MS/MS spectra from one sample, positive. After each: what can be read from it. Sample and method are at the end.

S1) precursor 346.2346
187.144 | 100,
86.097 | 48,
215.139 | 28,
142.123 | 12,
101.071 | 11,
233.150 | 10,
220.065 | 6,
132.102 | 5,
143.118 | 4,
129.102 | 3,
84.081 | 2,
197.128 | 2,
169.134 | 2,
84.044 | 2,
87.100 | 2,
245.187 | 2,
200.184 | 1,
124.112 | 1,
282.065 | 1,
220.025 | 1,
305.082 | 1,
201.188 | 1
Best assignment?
Tentatively Thr-Leu-Ile, CCC(C)C(NC(=O)C(CC(C)C)NC(=O)C(N)C(C)O)C(=O)O or a related isomer (C16H31N3O5, [M+H]+). Class: Polypeptides. Observed at 2.3 min.
Chance of each structure for C16H31N3O5 [M+H]+: 0.13 Thr-Ile-Ile, CCC(C)C(NC(=O)C(NC(=O)C(N)C(C)O)C(C)CC)C(=O)O | 0.07 Thr-Ile-Leu, CCC(C)C(NC(=O)C(N)C(C)O)C(=O)NC(CC(C)C)C(=O)O | 0.05 Thr-Leu-Ile, CCC(C)C(NC(=O)C(CC(C)C)NC(=O)C(N)C(C)O)C(=O)O | 0.75 not listed
Peaks: m/z 86.097 C5H12N+ | m/z 101.071 C4H9N2O+ | m/z 132.102 C6H14NO2+ | m/z 142.123 C8H16NO+ | m/z 143.118 C7H15N2O+ | m/z 187.144 C9H19N2O2+ | m/z 215.139 C10H19N2O3+ | m/z 233.150 C10H21N2O4+

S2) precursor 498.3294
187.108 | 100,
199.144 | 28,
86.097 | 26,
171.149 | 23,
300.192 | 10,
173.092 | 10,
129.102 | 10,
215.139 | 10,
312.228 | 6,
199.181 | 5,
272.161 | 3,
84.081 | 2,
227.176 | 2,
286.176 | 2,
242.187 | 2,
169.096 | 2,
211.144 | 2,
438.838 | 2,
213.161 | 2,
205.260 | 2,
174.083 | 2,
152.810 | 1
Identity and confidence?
Fragments with one fitting formula: 173.092 C7H13N2O3+, 171.149 C9H19N2O+, 129.102 C6H13N2O+, 86.097 C5H12N+. Tentative formulas, best first: C24H44N5O6+, score 0.16. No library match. Observed at 2.3 min.

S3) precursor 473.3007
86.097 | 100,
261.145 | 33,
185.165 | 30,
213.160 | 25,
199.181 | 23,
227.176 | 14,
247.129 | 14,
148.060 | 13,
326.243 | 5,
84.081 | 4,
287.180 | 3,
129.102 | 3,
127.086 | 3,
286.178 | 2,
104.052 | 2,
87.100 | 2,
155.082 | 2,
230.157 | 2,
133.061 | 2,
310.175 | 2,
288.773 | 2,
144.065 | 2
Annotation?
Fragments with one fitting formula: 86.097 C5H12N+. Tentative formulas, best first: C27H41N2O5+, score 0.40. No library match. Observed at 2.3 min.

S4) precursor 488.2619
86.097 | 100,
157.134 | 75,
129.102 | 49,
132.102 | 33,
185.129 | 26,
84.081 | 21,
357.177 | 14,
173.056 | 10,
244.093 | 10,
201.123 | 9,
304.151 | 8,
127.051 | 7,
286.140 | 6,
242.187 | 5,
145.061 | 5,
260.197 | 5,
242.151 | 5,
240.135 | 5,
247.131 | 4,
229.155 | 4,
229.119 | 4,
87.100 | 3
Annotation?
Fragments with one fitting formula: 173.056 C6H9N2O4+, 157.134 C8H17N2O+, 145.061 C5H9N2O3+, 132.102 C6H14NO2+, 129.102 C6H13N2O+, 127.051 C5H7N2O2+, 86.097 C5H12N+, 84.081 C5H10N+. No confident formula. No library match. Observed at 2.3 min.

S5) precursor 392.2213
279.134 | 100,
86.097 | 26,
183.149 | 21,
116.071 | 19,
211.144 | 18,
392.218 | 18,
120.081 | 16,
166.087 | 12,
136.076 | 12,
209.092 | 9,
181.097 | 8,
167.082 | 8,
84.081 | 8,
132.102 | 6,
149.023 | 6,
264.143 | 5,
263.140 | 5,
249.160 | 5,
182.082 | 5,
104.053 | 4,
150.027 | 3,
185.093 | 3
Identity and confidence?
Ion C20H30N3O5+, likely [M+H]+ of C20H29N3O5; structure open. Observed at 2.2 min.
Peaks: m/z 84.081 C5H10N+ | m/z 86.097 C5H12N+ | m/z 116.071 C5H10NO2+ | m/z 120.081 C8H10N+ | m/z 132.102 C6H14NO2+ | m/z 136.076 C8H10NO+ | m/z 149.023 C8H5O3+ | m/z 166.087 C9H12NO2+ | m/z 167.082 C8H11N2O2+ | m/z 181.097 C9H13N2O2+ | m/z 182.082 C9H12NO3+ | m/z 183.149 C10H19N2O+ | m/z 209.092 C10H13N2O3+ | m/z 211.144 C11H19N2O2+ | m/z 249.160 C14H21N2O2+ | m/z 263.140 C14H19N2O3+ | m/z 279.134 C14H19N2O4+ | m/z 392.218 C20H30N3O5+ (precursor)

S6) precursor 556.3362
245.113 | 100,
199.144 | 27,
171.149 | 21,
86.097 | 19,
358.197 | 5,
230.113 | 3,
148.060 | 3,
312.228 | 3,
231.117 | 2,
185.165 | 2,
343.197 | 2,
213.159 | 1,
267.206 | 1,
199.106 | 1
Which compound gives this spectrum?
Ion C26H46N5O8+, likely [M+H]+ of C26H45N5O8; structure open. Observed at 2.2 min.
Peaks: m/z 86.097 C5H12N+ | m/z 171.149 C9H19N2O+ | m/z 199.144 C10H19N2O2+ | m/z 245.113 C10H17N2O5+ | m/z 358.197 C16H28N3O6+

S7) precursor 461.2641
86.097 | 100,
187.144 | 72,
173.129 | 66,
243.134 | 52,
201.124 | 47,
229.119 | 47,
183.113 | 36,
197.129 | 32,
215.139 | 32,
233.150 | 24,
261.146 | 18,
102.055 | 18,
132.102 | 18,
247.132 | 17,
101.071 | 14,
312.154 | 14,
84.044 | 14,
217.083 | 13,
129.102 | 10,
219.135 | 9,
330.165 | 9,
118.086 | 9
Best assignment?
Fragments with one fitting formula: 173.129 C8H17N2O2+, 132.102 C6H14NO2+, 129.102 C6H13N2O+, 118.086 C5H12NO2+, 102.055 C4H8NO2+, 101.071 C4H9N2O+, 86.097 C5H12N+, 84.044 C4H6NO+. Tentative formulas, best first: C25H37N2O6+, score 0.19. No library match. Observed at 2.2 min.

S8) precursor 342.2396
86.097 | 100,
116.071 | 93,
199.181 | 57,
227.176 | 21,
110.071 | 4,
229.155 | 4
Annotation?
Tentatively Ile-Ile-Pro, CCC(C)C(N)C(=O)NC(C(=O)N1CCCC1C(=O)O)C(C)CC or a related isomer (C17H31N3O4, [M+H]+). Class: Carboxylic acids and derivatives. Observed at 2.1 min.
Chance of each structure for C17H31N3O4 [M+H]+: 0.25 Ile-Ile-Pro, CCC(C)C(N)C(=O)NC(C(=O)N1CCCC1C(=O)O)C(C)CC | 0.08 Ile-Leu-Pro, CCC(C)C(N)C(=O)NC(CC(C)C)C(=O)N1CCCC1C(=O)O | 0.05 Leu-Ile-Pro, CCC(C)C(NC(=O)C(N)CC(C)C)C(=O)N1CCCC1C(=O)O | 0.05 Leu-Leu-Pro, CC(C)CC(N)C(=O)NC(CC(C)C)C(=O)N1CCCC1C(=O)O | 0.57 not listed
Peaks: m/z 86.097 C5H12N+ | m/z 110.071 C5H8N3+ | m/z 116.071 C5H10NO2+ | m/z 199.181 C11H23N2O+ | m/z 227.176 C12H23N2O2+ | m/z 229.155 C11H21N2O3+

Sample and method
Organism: Bacillus subtilis
Instrument: Q Exactive
Data set: Bacillus-Fungus interaction IV
Keywords: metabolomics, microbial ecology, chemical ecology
